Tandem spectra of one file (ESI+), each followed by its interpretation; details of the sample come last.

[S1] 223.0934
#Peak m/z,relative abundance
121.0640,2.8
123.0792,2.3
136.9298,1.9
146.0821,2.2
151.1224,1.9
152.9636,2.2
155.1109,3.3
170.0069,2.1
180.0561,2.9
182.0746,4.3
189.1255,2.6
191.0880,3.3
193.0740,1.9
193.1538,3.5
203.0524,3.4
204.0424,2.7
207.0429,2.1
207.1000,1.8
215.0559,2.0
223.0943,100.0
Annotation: Tentative composition C10H16NaO4+. A better scan would help confirm this. Retention time: 1.2 min.

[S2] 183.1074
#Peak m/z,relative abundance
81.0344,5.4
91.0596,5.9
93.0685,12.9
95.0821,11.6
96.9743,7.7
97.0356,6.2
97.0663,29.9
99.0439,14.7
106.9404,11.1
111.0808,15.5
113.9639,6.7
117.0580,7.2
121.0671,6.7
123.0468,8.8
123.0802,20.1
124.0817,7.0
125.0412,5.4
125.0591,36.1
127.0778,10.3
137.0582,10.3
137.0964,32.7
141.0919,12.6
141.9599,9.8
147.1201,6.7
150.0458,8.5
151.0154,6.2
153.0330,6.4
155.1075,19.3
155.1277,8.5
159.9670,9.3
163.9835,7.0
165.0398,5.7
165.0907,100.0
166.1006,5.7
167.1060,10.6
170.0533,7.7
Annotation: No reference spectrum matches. No formula scored well. Retention time: 1.3 min.

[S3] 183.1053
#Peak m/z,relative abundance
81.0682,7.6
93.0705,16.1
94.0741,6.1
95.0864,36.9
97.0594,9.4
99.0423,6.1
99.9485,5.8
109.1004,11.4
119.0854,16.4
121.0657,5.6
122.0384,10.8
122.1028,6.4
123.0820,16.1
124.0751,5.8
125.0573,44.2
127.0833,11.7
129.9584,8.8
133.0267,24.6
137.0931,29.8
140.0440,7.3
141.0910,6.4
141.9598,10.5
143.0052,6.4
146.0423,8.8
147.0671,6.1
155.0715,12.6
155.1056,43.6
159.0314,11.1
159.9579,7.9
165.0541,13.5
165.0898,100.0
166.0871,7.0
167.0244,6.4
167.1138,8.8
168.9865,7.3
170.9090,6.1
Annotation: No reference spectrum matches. No formula scored well. Fragments with one fitting formula: 109.1004 C8H13+. Retention time: 1.3 min.

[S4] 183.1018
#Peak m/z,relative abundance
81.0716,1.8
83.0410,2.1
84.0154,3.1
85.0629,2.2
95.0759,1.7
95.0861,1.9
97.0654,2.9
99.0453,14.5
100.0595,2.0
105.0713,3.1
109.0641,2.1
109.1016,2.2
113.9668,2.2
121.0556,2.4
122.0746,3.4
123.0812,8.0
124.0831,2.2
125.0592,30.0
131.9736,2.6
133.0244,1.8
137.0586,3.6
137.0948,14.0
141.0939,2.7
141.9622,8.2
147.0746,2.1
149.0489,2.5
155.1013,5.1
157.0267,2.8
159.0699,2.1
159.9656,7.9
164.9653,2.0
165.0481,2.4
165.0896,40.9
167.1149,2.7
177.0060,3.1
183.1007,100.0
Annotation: The ion is C10H15O3+. A better scan would help confirm this. Retention time: 1.3 min.

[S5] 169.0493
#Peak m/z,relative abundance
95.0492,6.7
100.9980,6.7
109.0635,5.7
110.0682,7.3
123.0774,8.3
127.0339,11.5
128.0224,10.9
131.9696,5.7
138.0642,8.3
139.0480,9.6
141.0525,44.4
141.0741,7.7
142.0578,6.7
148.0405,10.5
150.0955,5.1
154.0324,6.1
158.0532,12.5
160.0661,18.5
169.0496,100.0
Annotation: The ion is C8H9O4+. A better scan would help confirm this. Retention time: 1.3 min.

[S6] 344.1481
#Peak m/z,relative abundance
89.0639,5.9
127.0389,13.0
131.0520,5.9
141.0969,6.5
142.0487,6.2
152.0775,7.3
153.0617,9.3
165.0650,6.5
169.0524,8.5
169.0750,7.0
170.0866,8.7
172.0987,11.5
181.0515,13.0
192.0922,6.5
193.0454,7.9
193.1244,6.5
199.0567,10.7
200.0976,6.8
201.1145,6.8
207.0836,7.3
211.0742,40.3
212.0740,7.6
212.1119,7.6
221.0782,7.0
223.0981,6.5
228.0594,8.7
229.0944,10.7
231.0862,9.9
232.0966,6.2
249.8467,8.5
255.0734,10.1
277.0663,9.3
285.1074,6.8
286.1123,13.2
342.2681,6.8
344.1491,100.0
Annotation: Tentative composition C19H22NO5+. A better scan would help confirm this. Retention time: 1.5 min.

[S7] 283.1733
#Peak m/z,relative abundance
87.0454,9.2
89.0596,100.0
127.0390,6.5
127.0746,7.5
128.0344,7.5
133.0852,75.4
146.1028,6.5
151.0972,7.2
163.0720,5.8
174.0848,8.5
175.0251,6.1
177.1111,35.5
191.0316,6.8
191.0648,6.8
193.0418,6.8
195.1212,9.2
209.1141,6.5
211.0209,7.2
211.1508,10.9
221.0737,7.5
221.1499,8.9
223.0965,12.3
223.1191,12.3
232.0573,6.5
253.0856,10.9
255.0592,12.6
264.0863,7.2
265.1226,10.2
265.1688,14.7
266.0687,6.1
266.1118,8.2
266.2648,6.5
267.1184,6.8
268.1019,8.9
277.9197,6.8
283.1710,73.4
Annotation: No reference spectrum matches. No formula scored well. Fragments with one fitting formula: 89.0596 C4H9O2+. Often a marker: 89.0596 (polyethylene glycol unit); isomers are possible. Retention time: 1.7 min.

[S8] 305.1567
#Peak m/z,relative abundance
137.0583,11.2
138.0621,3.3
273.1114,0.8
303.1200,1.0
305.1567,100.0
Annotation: The ion is C12H26NaO7+. This ion alone may not settle the call. Retention time: 1.7 min.

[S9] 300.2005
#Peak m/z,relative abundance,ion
89.0602,25.7,C4H9O2+
95.0494,3.3,
133.0849,34.2,C6H13O3+
137.0597,68.9,C8H9O2+
139.0937,2.9,
151.0403,2.8,
153.0872,2.9,
156.1057,4.7,
157.1422,5.4,
158.1165,3.6,
167.0777,3.2,
169.0523,4.6,
170.0724,2.9,
177.1138,8.2,
178.1121,2.7,
182.0721,6.4,
186.0928,2.7,
205.0801,2.7,
205.1212,2.7,
207.1185,2.9,
209.0762,4.3,
215.0654,4.3,
221.1347,3.8,
247.8734,2.7,
265.1748,4.2,
273.0322,2.7,
273.0752,4.1,
277.0334,3.3,
278.0291,3.6,
283.1748,100.0,C12H27O7+ (NH3 lost)
284.1776,19.7,
285.0620,3.1,
285.1778,4.0,
286.0110,2.9,
294.0783,4.3,
298.1212,3.5,
Annotation: Tentatively Hexaethylene glycol, OCCOCCOCCOCCOCCOCCO (C12H26O7, [M+NH4]+). A better scan would help confirm this. Retention time: 1.7 min.
Chance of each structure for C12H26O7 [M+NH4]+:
Hexaethylene glycol, OCCOCCOCCOCCOCCOCCO, p=0.52
not listed, p=0.48

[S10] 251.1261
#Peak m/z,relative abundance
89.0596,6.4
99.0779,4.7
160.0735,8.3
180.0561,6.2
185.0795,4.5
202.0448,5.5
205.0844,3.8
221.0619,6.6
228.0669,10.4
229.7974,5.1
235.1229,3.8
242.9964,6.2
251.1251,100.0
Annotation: Tentative composition C12H20NaO4+. A better scan would help confirm this. Retention time: 1.7 min.

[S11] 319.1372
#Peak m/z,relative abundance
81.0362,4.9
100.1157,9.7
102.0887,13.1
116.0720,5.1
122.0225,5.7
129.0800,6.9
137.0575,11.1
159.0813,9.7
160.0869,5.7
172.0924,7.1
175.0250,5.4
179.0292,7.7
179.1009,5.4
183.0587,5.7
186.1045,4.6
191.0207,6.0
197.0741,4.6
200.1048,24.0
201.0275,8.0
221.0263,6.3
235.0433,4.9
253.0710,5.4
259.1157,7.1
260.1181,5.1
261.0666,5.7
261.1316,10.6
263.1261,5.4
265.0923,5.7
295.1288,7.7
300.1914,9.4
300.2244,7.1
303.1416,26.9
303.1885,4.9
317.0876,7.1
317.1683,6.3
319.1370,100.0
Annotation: Tentative composition C12H24NaO8+. A better scan would help confirm this. Retention time: 1.8 min.

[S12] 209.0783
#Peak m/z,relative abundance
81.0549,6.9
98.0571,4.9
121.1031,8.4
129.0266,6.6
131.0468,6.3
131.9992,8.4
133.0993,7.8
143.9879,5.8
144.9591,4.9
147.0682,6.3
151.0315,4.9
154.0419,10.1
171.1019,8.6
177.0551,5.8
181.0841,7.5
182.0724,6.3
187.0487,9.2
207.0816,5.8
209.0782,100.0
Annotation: Tentative composition C9H14NaO4+. A better scan would help confirm this. Retention time: 1.8 min.

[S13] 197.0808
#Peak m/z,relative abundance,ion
87.0565,6.6,
97.0194,5.2,
107.0901,6.3,
113.0686,5.2,
123.0444,6.0,C7H7O2+ (C3H6O2 lost)
125.0612,9.9,
130.9993,4.4,
149.0533,6.6,
150.0601,5.8,
151.0141,7.9,
151.0387,100.0,C8H7O3+ (C2H6O lost)
161.0466,6.3,
161.1005,4.9,
165.0176,6.0,
176.0112,5.5,
179.0696,19.7,C10H11O3+ (H2O lost)
197.0805,47.1,C10H13O4+ (precursor)
Annotation: Tentatively beta-Hydroxypropiovanillone, COc1cc(C(=O)CCO)ccc1O (C10H12O4, [M+H]+). A better scan would help confirm this. Retention time: 1.8 min.
Chance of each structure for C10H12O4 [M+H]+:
beta-Hydroxypropiovanillone, COc1cc(C(=O)CCO)ccc1O, p=0.54
3-hydroxy-1-(3-hydroxy-4-methoxyphenyl)propan-1-one, COc1ccc(C(=O)CCO)cc1O, p=0.03
not listed, p=0.43

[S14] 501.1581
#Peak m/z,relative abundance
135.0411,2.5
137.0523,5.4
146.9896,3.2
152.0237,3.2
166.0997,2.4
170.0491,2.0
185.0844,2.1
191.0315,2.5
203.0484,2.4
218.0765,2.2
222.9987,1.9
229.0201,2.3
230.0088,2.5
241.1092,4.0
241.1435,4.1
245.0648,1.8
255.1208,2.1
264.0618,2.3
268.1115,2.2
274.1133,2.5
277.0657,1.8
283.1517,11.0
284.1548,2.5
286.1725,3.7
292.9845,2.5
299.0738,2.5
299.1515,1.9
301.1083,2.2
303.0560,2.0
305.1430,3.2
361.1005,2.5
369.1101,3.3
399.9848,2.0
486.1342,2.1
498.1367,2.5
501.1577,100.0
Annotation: Tentative composition C20H30NaO13+. A better scan would help confirm this. Retention time: 1.8 min.

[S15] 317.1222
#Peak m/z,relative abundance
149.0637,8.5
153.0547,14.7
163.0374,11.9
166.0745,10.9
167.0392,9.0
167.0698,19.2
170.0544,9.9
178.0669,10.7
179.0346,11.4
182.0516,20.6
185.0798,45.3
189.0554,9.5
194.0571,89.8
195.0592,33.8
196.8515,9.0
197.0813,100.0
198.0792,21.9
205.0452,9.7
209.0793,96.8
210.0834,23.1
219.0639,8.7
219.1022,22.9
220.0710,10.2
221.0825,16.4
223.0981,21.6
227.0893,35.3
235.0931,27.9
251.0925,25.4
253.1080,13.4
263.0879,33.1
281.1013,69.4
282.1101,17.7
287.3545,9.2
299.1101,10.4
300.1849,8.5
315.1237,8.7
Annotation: The ion is C14H21O8+. A better scan would help confirm this. Retention time: 1.9 min.

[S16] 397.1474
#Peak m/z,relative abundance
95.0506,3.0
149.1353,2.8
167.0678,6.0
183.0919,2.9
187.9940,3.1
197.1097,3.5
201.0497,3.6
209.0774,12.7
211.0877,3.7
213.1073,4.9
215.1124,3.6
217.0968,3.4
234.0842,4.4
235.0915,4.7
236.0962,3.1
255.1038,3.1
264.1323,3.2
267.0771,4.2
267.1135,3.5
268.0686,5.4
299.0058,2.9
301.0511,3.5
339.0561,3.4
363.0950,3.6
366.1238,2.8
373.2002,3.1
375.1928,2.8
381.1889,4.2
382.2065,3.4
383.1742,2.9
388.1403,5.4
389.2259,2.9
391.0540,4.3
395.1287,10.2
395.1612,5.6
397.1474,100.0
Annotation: Tentative composition C17H26NaO9+. A better scan would help confirm this. Retention time: 2.0 min.
